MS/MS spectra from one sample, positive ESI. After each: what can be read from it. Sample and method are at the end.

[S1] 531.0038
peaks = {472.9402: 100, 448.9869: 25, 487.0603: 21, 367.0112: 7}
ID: Reads as inorganic or metal-containing ion. A better scan would help confirm this. Retention time: 2.7 min.

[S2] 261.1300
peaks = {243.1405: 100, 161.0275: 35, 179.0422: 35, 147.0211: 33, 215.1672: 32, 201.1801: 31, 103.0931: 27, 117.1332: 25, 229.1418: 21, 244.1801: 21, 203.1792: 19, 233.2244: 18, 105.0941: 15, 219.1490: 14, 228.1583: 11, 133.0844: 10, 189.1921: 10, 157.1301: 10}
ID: Tentative composition C10H22NaO6+. Another ion of the same compound would help confirm this. Some main peaks are unassigned, so the spectrum may be mixed. Retention time: 2.8 min.

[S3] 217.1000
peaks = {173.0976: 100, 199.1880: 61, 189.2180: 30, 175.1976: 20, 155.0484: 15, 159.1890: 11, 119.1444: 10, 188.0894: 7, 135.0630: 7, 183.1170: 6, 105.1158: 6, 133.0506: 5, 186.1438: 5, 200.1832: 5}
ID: Tentative composition C9H17N2O2S+. Another ion of the same compound would help confirm this. Some main peaks are unassigned, so the spectrum may be mixed. Retention time: 2.8 min.

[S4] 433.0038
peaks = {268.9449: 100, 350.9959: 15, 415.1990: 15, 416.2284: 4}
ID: Likely salt cluster ion: C10H15O10Na6+. A better scan would help confirm this. Retention time: 2.8 min.

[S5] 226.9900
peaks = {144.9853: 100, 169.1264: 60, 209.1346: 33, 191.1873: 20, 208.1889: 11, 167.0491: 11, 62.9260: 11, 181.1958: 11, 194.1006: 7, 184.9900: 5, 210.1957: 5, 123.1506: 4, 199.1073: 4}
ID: Reads as inorganic or metal-containing ion. A better scan would help confirm this. Retention time: 2.8 min.

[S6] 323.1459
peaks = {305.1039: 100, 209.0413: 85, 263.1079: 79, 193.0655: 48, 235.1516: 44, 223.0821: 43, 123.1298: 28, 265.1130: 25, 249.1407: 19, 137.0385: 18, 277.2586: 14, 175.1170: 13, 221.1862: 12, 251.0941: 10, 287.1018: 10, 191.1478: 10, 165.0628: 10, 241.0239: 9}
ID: Tentative composition C15H24NaO6+. A better scan would help confirm this. Some main peaks are unassigned, so the spectrum may be mixed. Retention time: 2.8 min.

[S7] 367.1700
peaks = {367.1736: (100, "precursor"), 123.0415: (17, "C5H8NaO2+"), 237.1096: (13, "C11H18NaO4+"), 137.0572: (7, "C6H10NaO2+"), 307.1512: (6, "C15H24NaO5+"), 253.1043: (5, "C11H18NaO5+"), 193.0835: (5, "C9H14NaO3+"), 203.0293: 5, 265.1406: (4, "C13H22NaO4+"), 203.1737: 4, 209.0779: (4, "C9H14NaO4+"), 279.1566: (4, "C14H24NaO4+"), 181.0836: (4, "C8H14NaO3+"), 293.1350: (4, "C14H22NaO5+"), 285.0704: 3, 179.0678: (3, "C8H12NaO3+"), 165.0518: (3, "C7H10NaO3+"), 279.1199: (3, "C13H20NaO5+")}
ID: C17H28NaO7+; most likely C17H28O7 as [M+Na]+. No structure assigned. Retention time: 2.8 min.

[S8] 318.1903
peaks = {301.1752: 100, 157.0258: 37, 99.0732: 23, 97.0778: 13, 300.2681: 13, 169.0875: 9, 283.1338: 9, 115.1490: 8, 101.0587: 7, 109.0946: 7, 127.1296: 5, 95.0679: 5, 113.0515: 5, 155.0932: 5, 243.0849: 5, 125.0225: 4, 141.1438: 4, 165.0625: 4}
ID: The ion is C15H28NO6+. A better scan would help confirm this. Some main peaks are unassigned, so the spectrum may be mixed. Retention time: 2.9 min.

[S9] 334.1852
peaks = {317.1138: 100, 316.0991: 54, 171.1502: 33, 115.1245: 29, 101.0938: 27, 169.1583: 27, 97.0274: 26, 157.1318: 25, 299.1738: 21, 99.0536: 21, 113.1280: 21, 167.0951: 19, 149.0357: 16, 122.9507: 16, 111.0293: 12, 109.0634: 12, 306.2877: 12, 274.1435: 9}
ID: The ion is C15H28NO7+. A better scan would help confirm this. Some main peaks are unassigned, so the spectrum may be mixed. Retention time: 2.9 min.

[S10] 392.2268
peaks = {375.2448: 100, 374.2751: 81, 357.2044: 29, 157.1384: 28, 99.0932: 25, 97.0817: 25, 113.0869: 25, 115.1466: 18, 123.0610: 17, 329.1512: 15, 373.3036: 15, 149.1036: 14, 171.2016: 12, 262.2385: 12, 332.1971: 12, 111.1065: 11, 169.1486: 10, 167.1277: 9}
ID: Tentative composition C19H30N5O4+. A better scan would help confirm this. Some main peaks are unassigned, so the spectrum may be mixed. Retention time: 3.0 min.

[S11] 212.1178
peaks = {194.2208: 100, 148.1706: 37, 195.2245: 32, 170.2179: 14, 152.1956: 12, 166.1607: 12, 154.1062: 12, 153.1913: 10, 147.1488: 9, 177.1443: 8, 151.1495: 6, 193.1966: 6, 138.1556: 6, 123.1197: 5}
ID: Tentative composition C13H14N3+. A better scan would help confirm this. Some main peaks are unassigned, so the spectrum may be mixed. Retention time: 3.0 min.

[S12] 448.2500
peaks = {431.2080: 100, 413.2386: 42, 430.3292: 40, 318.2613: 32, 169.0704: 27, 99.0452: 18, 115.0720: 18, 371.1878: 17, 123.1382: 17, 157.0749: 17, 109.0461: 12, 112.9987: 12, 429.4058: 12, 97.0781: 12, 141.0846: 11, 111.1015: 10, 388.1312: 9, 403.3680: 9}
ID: Fragments with one fitting formula: 157.0749 C10H9N2+. Retention time: 3.0 min.

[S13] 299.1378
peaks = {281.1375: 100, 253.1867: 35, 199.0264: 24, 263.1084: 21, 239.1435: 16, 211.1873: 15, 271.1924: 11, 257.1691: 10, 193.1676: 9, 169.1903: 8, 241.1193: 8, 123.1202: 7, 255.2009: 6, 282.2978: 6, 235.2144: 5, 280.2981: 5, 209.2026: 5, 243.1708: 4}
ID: Tentative composition C17H19N2O3+. A better scan would help confirm this. Some main peaks are unassigned, so the spectrum may be mixed. Retention time: 3.1 min.

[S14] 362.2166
peaks = {345.1915: (100, "C17H29O7+"), 344.2324: 26, 113.0104: 19, 97.1281: 18, 99.0486: 17, 327.2150: 16, 157.0386: 14, 123.0963: 13, 302.2381: 9, 299.0796: 9, 115.0949: 9, 101.0947: 7, 137.1782: 6, 232.2599: 6, 285.1871: 6, 141.1268: (5, "C9H17O+"), 317.2874: 5, 320.2758: 4}
ID: C17H32NO7+; most likely C17H28O7 as [M+NH4]+. No structure assigned. A better scan would help confirm this. Retention time: 3.1 min.

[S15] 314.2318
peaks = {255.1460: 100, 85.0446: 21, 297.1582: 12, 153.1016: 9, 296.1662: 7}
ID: Tentative composition C17H32NO4+. A better scan would help confirm this. Retention time: 3.1 min.

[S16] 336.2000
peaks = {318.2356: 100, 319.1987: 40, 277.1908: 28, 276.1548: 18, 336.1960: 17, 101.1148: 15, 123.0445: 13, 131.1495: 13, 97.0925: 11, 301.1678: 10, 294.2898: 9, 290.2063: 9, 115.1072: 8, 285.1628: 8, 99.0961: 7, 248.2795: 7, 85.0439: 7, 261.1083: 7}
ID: Tentative composition C15H30NO7+. Another ion of the same compound would help confirm this. Retention time: 3.2 min.

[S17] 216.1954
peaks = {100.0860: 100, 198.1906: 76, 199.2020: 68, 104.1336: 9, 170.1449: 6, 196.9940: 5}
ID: Tentative composition C12H26NO2+. Some main peaks are unassigned, so the spectrum may be mixed. Retention time: 3.3 min.

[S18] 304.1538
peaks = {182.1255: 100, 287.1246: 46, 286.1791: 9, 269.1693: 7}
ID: Tentative composition C17H22NO4+. A better scan would help confirm this. Some main peaks are unassigned, so the spectrum may be mixed. Retention time: 3.3 min.

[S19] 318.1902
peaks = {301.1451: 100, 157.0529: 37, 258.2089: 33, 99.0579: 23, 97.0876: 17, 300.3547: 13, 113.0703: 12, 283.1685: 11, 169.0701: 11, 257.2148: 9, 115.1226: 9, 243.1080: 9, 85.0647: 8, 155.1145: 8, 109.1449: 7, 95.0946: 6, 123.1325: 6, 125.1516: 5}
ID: The ion is C15H28NO6+. A better scan would help confirm this. Some main peaks are unassigned, so the spectrum may be mixed. Retention time: 3.4 min.

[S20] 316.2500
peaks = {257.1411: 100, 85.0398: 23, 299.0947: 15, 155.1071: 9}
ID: Fragments with one fitting formula: 155.1071 C9H15O2+, 85.0398 C3H5N2O+. Retention time: 3.4 min.

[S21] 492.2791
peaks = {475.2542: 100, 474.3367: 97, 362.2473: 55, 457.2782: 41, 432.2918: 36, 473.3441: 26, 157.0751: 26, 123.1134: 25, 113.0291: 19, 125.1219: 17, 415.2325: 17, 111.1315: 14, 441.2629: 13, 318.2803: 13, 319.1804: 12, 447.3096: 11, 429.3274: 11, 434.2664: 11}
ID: The ion is C23H42NO10+. A better scan would help confirm this. Retention time: 3.6 min.

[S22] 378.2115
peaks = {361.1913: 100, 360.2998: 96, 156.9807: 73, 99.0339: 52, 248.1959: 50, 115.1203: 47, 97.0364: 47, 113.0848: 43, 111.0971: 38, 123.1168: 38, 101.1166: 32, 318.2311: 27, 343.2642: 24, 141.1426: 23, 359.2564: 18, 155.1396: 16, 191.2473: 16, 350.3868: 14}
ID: Fragments with one fitting formula: 123.1168 C9H15+. Retention time: 3.6 min.

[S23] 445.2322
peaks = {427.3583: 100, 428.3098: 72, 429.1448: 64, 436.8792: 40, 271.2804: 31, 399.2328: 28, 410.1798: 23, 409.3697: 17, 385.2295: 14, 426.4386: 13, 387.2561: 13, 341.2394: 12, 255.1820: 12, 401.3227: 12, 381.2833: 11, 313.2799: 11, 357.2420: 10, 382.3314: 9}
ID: Tentative composition C24H33N2O6+. A better scan would help confirm this. Some main peaks are unassigned, so the spectrum may be mixed. Retention time: 3.6 min.

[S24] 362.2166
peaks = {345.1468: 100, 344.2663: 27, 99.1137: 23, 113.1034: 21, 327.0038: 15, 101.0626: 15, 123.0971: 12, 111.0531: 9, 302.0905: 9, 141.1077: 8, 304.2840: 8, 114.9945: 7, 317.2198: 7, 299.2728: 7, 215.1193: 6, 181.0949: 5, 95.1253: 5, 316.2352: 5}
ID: The ion is C17H32NO7+. A better scan would help confirm this. Some main peaks are unassigned, so the spectrum may be mixed. Retention time: 3.7 min.

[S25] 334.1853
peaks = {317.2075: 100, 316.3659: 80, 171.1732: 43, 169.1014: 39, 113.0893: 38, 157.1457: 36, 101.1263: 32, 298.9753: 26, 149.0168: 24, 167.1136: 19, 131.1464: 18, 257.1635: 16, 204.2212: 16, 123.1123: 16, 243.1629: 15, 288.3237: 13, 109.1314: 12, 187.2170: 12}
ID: The ion is C15H28NO7+. A better scan would help confirm this. Some main peaks are unassigned, so the spectrum may be mixed. Retention time: 3.7 min.

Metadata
Mass spectrometer: LTQ Velos ETD
Sample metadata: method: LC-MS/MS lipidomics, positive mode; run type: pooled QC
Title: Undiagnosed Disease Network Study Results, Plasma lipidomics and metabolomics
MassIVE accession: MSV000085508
